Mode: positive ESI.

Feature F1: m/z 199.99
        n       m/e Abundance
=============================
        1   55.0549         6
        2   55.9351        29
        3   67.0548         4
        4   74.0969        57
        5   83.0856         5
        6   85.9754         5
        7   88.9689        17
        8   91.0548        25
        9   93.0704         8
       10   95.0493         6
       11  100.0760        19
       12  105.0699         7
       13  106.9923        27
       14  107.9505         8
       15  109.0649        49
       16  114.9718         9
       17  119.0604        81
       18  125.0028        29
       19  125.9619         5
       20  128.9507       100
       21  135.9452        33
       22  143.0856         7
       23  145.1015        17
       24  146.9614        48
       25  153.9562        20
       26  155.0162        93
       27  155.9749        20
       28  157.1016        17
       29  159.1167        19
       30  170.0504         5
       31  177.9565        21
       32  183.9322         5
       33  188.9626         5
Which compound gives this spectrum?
Reads as iron adduct ion (FeC4H13O3Cl+). Confidence 0.94. RT 3.6 min.

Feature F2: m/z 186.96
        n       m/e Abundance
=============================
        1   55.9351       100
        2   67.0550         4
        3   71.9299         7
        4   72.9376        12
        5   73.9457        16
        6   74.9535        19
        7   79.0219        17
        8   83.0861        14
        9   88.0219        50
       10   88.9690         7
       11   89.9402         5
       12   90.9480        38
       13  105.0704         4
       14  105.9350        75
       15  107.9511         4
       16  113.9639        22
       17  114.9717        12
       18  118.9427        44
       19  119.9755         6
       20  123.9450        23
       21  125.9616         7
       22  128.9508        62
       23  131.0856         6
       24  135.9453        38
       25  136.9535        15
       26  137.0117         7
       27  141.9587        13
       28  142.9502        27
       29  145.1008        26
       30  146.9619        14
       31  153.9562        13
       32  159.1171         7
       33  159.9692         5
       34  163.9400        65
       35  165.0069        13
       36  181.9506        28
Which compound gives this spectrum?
Likely inorganic or metal-containing ion. Confidence 0.80. RT 3.6 min.

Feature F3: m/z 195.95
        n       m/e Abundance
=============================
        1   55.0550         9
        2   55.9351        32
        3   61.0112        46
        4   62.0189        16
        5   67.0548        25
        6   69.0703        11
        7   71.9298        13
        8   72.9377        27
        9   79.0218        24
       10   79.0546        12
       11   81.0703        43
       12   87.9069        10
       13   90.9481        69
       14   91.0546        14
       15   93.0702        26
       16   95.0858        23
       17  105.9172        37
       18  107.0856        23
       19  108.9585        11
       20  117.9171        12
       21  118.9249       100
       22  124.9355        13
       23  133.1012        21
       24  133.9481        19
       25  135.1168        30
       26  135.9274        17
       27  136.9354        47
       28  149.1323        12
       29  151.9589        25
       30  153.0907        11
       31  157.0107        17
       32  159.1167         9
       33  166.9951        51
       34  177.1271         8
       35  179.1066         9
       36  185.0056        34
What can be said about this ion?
Reads as iron adduct ion (FeC4H4N4S+). A better scan would help confirm this. Confidence 0.95. RT 3.6 min.

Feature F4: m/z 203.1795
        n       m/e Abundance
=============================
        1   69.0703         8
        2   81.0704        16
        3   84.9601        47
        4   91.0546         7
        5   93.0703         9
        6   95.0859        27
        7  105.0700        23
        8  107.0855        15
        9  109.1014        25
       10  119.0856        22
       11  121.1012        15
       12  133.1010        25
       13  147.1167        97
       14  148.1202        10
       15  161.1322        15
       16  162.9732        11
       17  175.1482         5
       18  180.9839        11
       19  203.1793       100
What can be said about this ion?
Low-mass fragments fit 147.1167 C11H15+, 109.1014 C8H13+, 95.0859 C7H11+. RT 3.6 min.

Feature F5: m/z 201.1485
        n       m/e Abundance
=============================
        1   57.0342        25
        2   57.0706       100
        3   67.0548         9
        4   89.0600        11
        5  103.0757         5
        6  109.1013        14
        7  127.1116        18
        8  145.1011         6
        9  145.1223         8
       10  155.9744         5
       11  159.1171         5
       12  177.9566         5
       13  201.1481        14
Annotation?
Low-mass fragments fit 127.1116 C8H15O+, 109.1013 C8H13+, 89.0600 C4H9O2+. RT 3.7 min.

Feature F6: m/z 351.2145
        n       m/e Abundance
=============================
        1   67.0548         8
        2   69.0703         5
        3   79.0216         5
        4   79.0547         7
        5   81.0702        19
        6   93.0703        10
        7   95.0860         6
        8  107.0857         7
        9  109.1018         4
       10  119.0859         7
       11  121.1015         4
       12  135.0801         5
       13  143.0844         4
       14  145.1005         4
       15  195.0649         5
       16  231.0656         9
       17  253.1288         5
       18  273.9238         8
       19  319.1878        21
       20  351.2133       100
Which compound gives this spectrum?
Low-mass fragments fit 93.0703 C7H9+, 81.0702 C6H9+, 67.0548 C5H7+. RT 3.7 min.

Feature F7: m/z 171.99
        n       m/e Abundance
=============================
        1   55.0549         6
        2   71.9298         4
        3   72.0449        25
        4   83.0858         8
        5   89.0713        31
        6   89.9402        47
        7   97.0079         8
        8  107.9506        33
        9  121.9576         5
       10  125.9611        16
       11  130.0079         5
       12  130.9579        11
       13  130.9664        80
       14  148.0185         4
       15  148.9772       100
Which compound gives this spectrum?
Likely inorganic or metal-containing ion. Confidence 0.80. RT 3.7 min.

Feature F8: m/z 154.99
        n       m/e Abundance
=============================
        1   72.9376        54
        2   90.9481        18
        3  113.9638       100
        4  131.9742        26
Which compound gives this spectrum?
Likely inorganic or metal-containing ion. Confidence 0.80. RT 3.7 min.

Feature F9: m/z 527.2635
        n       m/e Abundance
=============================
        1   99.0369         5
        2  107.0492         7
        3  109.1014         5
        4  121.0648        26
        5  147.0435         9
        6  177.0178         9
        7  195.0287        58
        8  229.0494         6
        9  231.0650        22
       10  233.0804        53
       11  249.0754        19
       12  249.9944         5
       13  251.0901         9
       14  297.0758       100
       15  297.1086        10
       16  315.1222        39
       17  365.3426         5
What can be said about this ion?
Low-mass fragments fit 121.0648 C8H9O+, 107.0492 C7H7O+. RT 3.7 min.

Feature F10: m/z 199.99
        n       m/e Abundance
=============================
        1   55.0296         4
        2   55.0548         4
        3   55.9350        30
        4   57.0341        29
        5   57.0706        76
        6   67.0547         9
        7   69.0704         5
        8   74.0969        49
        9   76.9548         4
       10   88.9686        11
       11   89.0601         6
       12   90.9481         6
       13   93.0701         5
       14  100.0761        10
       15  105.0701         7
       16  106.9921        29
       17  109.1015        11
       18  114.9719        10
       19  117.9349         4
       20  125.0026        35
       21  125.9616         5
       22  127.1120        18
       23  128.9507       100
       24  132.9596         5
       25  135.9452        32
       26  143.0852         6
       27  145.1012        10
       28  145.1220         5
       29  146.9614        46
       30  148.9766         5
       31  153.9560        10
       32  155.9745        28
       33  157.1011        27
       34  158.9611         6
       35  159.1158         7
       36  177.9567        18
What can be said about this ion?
Reads as iron adduct ion (FeC4H13O3Cl+). A better scan would help confirm this. Confidence 0.92. RT 3.7 min.

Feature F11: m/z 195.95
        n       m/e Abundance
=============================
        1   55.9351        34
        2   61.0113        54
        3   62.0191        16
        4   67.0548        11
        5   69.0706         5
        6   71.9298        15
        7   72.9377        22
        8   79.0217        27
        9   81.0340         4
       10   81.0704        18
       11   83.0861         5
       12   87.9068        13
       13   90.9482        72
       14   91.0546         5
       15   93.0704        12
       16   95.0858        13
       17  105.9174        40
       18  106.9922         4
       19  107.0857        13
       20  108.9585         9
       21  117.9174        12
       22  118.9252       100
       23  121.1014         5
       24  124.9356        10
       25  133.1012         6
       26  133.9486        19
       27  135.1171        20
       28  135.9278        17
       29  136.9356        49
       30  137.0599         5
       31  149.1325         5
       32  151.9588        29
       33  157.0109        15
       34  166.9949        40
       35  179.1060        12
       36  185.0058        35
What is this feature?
Reads as iron adduct ion (FeC4H4N4S+). A better scan would help confirm this. Confidence 0.94. RT 3.7 min.

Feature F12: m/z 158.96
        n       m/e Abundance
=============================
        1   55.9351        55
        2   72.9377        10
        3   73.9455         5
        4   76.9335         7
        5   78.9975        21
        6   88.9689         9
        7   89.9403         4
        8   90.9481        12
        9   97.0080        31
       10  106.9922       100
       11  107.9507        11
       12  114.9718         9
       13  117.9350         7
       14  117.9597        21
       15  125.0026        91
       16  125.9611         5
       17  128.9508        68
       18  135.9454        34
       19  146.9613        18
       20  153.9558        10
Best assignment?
Likely inorganic or metal-containing ion. Confidence 0.80. RT 3.7 min.

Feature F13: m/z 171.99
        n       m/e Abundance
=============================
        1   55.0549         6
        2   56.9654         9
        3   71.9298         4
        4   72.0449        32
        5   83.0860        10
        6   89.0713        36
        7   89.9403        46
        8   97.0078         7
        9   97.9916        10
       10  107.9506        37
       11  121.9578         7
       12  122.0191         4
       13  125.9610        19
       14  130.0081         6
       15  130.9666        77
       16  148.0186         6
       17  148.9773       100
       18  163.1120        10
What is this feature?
Likely inorganic or metal-containing ion. Confidence 0.80. RT 3.7 min.

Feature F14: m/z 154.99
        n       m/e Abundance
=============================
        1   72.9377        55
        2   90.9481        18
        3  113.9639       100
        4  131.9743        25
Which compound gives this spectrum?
Likely inorganic or metal-containing ion. Confidence 0.80. RT 3.7 min.

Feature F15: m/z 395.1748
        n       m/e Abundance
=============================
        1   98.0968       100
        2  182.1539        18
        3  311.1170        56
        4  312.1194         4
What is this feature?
Low-mass fragments fit 98.0968 C6H12N+. RT 3.7 min.

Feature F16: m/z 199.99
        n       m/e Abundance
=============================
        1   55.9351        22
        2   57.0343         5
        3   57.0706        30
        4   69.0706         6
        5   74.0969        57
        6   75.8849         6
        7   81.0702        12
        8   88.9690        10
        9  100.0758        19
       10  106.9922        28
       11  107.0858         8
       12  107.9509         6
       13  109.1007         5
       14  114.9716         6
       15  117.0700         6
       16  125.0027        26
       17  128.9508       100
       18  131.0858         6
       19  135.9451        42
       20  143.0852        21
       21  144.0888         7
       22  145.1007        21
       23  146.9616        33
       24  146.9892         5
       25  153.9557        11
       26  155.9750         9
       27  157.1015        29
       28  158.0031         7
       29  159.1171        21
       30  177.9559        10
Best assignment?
Reads as iron adduct ion (FeC4H13O3Cl+). Confidence 0.94. RT 3.7 min.

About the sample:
Organism: Euphorbiaceae
Instrument: Q-Exactive Plus
Study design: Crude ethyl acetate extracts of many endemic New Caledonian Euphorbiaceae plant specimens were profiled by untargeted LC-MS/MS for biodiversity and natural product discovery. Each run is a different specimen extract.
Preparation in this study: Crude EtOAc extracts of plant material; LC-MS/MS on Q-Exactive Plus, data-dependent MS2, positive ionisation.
Setting: New Caledonia
Method: Q-Exactive Plus, ddMS2, positive mode
Material: plant crude extract
Extract: ethyl acetate
Data set: New Caledonian Euphorbiaceae part2
